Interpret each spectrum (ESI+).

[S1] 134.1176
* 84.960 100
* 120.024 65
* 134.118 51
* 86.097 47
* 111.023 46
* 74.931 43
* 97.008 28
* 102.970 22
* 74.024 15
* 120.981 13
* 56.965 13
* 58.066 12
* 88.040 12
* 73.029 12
Ion formula C6H16NO2+; adduct and structure open. Some main peaks are unassigned, so the spectrum may be mixed. It comes off at 17 s.

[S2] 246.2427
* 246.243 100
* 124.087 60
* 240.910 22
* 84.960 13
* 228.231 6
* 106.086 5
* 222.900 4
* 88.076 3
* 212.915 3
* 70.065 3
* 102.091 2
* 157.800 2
Best ion formula, uncertain: C14H32NO2+. It comes off at 177 s.

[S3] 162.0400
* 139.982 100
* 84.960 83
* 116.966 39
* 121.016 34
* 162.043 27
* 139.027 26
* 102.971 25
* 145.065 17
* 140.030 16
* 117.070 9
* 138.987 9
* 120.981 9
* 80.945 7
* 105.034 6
Unknown. It comes off at 179 s.

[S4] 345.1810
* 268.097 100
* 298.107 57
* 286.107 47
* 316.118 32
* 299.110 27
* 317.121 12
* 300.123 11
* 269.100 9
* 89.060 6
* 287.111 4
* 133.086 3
Best ion formula, uncertain: C19H25N2O4+. This scan alone may not settle the call. Confidence 0.84. It comes off at 208 s.
Chance of each structure for C19H21NO4 [M+NH4]+: 0.31 CC(C)OC(=O)c1cc2cc3c4c(c2oc1=O)CCCN4CCC3 | 0.69 something else
Assigned peaks: 268.097: C16H14NO3+ loss of C3H11NO | 286.107: C16H16NO4+ loss of C3H9N | 300.123: C17H18NO4+ loss of C2H7N

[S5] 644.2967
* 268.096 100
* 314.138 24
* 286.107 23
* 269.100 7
Best ion formula, uncertain: C36H42N3O8+. This ion alone may not settle the call. Confidence 0.86. It comes off at 225 s.
Assigned peaks: 268.096: C16H14NO3+ | 286.107: C16H16NO4+ | 314.138: C18H20NO4+

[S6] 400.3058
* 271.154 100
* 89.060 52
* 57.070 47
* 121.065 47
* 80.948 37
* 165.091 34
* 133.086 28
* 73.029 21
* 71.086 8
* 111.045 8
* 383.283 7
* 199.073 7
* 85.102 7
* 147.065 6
[M+NH4]+ of C22H38O5; best candidate, uncertain: Triton X-45(n=4), CC(C)(C)CC(C)(C)c1ccc(OCCOCCOCCOCCO)cc1. Likely class: Benzene and substituted derivatives. Confidence 0.69. It comes off at 270 s.
Chance of each structure for C22H38O5 [M+NH4]+: 0.69 Triton X-45(n=4), CC(C)(C)CC(C)(C)c1ccc(OCCOCCOCCOCCO)cc1 | 0.31 something else
Assigned peaks: 57.070: C4H9+ | 71.086: C5H11+ | 73.029: C3H5O2+ | 85.102: C6H13+ | 111.045: C6H7O2+ | 121.065: C8H9O+ | 147.065: C6H11O4+ | 165.091: C10H13O2+ | 271.154: C14H23O5+

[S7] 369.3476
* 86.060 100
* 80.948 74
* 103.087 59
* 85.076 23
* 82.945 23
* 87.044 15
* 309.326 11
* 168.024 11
Best ion formula, uncertain: C22H45N2O2+. Confidence 0.58. It comes off at 326 s.
Chance of each structure for C22H44N2O2 [M+H]+: 0.19 CCCCCCCCCCCCCCCCCC(=O)NCCCC(N)=O (in silico) | 0.81 something else
Assigned peaks: 85.076: C4H9N2+ | 86.060: C4H8NO+ | 87.044: C4H7O2+ | 103.087: C4H11N2O+ | 309.326: C20H41N2+ loss of C2H4O2

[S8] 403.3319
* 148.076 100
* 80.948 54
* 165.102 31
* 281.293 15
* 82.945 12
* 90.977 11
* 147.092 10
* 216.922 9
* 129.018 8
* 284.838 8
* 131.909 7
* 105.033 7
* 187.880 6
Likely formula C25H42N2O2 ([M+H]+, ion C25H43N2O2+). Likely class: Benzene and substituted derivatives. This scan alone may not settle the call. Confidence 0.92. It comes off at 328 s.
Assigned peaks: 105.033: C7H5O+ | 147.092: C9H11N2+ | 148.076: C9H10NO+ | 165.102: C9H13N2O+

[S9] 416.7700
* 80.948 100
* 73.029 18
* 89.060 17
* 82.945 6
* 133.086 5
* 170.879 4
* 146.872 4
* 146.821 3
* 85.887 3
Likely inorganic or metal-containing ion. This scan alone may not settle the call. Confidence 0.77. It comes off at 357 s.

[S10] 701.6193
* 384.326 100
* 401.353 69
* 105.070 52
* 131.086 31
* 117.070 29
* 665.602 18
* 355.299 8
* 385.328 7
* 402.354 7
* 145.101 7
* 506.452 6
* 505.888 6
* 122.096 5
[M+H]+ of C44H80N2O4; a weak lead is CCCCCCC(O)CCCCCCCCCCC(=O)NCc1cccc(CNC(=O)CCCCCCCCCCC(O)CCCCCC)c1 or something close to it. Likely class: Fatty Acyls. Confidence 0.52. It comes off at 360 s.
Chance of each structure for C44H80N2O4 [M+H]+: 0.52 CCCCCCC(O)CCCCCCCCCCC(=O)NCc1cccc(CNC(=O)CCCCCCCCCCC(O)CCCCCC)c1 | 0.48 something else
Assigned peaks: 105.070: C8H9+ | 117.070: C9H9+ | 122.096: C8H12N+ | 131.086: C10H11+ | 145.101: C11H13+ | 355.299: C25H39O+ | 384.326: C26H42NO+ | 401.353: C26H45N2O+ | 665.602: C44H77N2O2+ loss of 2 H2O

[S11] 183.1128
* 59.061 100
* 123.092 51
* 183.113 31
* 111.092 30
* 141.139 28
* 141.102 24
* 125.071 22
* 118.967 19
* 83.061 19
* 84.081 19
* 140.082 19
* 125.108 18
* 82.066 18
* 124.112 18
Best ion formula, uncertain: C9H15N2O2+. Confidence 0.63. It comes off at 490 s.
Assigned peaks: 59.061: C2H7N2+ | 82.066: C5H8N+ | 83.061: C4H7N2+ | 84.081: C5H10N+ loss of C4H5NO2 | 111.092: C6H11N2+ loss of C3H4O2 | 123.092: C7H11N2+ loss of C2H4O2 | 124.112: C8H14N+ loss of CHNO2 | 125.071: C6H9N2O+ loss of C3H6O | 125.108: C7H13N2+ loss of C2H2O2 | 141.102: C7H13N2O+ loss of C2H2O | 183.113: C9H15N2O2+ precursor

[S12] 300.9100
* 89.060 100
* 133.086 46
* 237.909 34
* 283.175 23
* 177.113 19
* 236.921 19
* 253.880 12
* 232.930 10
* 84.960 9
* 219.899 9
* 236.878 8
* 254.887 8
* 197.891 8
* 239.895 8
Likely inorganic or metal-containing ion. This scan alone may not settle the call. Confidence 0.69. It comes off at 510 s.

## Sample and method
MS platform: Q Exactive
Preparation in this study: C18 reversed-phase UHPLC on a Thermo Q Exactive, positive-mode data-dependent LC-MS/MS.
Material: standard mix
Method: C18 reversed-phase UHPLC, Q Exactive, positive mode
Run type: standard
Project: EMP 500 Metabolomics
